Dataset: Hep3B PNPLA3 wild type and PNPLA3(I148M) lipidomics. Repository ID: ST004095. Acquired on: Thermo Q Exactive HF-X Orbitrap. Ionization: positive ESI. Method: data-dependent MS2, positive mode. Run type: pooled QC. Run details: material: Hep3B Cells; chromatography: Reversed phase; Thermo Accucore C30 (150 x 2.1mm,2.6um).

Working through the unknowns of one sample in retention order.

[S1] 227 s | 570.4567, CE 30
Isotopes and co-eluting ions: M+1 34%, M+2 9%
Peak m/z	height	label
89.0601	1.00	C4H9O2+
133.0856	0.81	C6H13O3+
235.8181	0.17
243.2688	0.16	C16H35O+
302.7966	0.19
333.7709	0.16
492.2688	0.20
496.5001	0.17
Interpretation: Tentative composition C29H64NO9+.

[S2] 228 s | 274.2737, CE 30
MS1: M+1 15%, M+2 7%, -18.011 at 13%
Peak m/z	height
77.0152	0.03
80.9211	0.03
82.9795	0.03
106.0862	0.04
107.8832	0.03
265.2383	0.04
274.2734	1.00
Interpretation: The ion is C16H36NO2+.

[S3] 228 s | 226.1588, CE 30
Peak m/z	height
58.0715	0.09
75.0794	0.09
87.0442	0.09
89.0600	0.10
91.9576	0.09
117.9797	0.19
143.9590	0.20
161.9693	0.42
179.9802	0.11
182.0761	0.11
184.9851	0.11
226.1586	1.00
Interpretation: Reads as inorganic or metal-containing ion. This scan alone may not settle the call. The spectrum may be mixed.

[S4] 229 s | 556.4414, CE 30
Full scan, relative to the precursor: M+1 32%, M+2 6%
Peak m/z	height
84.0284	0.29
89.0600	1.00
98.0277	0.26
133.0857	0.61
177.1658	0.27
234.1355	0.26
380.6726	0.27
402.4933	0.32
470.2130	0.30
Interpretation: Tentatively Octaethylene glycol monododecyl ether, CCCCCCCCCCCCOCCOCCOCCOCCOCCOCCOCCOCCO or a related isomer (C28H58O9, [M+NH4]+).

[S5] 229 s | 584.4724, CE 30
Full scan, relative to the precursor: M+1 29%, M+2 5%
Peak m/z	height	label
61.0026	0.14
89.0600	1.00	C4H9O2+
110.1452	0.14
133.0857	0.87	C6H13O3+
177.1117	0.15	C8H17O4+
215.2593	0.30
215.2695	0.31
237.0085	0.15
302.7956	0.22
328.0611	0.17
Interpretation: Tentative composition C30H66NO9+. This spectrum alone may not be enough to confirm it.
Structure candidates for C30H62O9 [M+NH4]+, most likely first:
  0.31 CCCCCCCCCCCCCCOCCOCCOCCOCCOCCOCCOCCOCCO
  0.69 not listed

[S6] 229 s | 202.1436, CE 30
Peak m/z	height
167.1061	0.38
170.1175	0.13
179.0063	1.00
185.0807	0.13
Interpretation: The ion is C10H20NO3+. This scan alone may not settle the call. The spectrum may be mixed.

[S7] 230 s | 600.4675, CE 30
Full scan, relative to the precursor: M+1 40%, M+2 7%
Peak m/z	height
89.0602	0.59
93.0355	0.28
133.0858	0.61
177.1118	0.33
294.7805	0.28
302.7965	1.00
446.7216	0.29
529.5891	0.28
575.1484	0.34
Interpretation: The ion is C30H66NO10+. Some main peaks are unassigned, so the spectrum may be mixed.

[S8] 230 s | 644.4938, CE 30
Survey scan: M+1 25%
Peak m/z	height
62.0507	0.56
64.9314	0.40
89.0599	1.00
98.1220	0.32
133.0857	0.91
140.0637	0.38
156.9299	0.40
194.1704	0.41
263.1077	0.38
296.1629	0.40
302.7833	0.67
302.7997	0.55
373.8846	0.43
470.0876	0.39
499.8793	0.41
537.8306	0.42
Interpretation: Tentative composition C32H70NO11+. This scan alone may not settle the call. Some main peaks are unassigned, so the spectrum may be mixed.

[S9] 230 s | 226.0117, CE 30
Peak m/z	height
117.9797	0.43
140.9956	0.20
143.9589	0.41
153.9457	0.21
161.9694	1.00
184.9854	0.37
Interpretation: Reads as inorganic or metal-containing ion. The spectrum may be mixed.

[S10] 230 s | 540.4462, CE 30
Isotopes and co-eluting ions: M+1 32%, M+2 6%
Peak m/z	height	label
85.1015	0.12	C6H13+
89.0602	1.00
133.0858	0.66
296.9721	0.16
302.7925	0.48
348.0966	0.15
453.5057	0.15
Interpretation: Tentative composition C28H62NO8+.
Structure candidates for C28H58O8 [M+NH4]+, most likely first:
  0.22 CCCCCCCCCCCCCCOCCOCCOCCOCCOCCOCCOCCO
  0.78 not listed

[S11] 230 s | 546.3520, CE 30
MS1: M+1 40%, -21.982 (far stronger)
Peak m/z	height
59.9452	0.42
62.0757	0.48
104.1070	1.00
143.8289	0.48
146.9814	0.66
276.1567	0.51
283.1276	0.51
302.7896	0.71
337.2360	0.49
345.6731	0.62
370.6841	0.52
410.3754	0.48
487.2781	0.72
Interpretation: Tentative composition C26H54NNaO7P+.

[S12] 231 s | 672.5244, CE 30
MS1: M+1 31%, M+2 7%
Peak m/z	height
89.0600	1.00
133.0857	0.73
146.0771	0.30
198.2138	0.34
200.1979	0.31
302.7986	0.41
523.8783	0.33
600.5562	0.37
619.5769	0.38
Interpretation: Tentative composition C34H74NO11+. Some main peaks are unassigned, so the spectrum may be mixed.

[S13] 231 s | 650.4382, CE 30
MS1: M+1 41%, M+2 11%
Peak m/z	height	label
184.0730	1.00	C5H15NO4P+
186.9316	0.07
212.1744	0.34
292.7862	0.06
292.9973	0.06
302.7867	0.09
409.6664	0.06
413.7374	0.07
505.2574	0.06
512.8467	0.06
534.4396	0.07
549.9089	0.06
561.1925	0.07
603.0330	0.06
635.5421	0.07
Interpretation: Probably PC 25:1;O, C33H64NO9P, as [M+H]+.

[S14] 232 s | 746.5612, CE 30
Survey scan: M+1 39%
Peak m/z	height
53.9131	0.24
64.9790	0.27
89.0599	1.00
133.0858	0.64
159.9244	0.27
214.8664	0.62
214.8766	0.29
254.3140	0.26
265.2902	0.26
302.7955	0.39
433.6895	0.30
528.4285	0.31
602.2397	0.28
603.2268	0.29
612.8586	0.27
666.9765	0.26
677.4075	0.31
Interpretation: Unassigned.

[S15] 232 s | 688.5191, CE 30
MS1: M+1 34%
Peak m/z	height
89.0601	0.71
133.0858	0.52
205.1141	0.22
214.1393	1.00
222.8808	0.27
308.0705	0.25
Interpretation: Tentative composition C34H74NO12+. Some main peaks are unassigned, so the spectrum may be mixed.

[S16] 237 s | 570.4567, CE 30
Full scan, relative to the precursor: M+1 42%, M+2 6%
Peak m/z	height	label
79.9795	0.11
82.8676	0.10
89.0601	1.00	C4H9O2+
103.8866	0.11
112.0830	0.12
115.9210	0.13
133.0858	0.65	C6H13O3+
177.1116	0.14	C8H17O4+
283.9897	0.12
302.7850	0.48
418.8920	0.12
463.8084	0.12
Interpretation: Tentative composition C29H64NO9+. This spectrum alone may not be enough to confirm it.
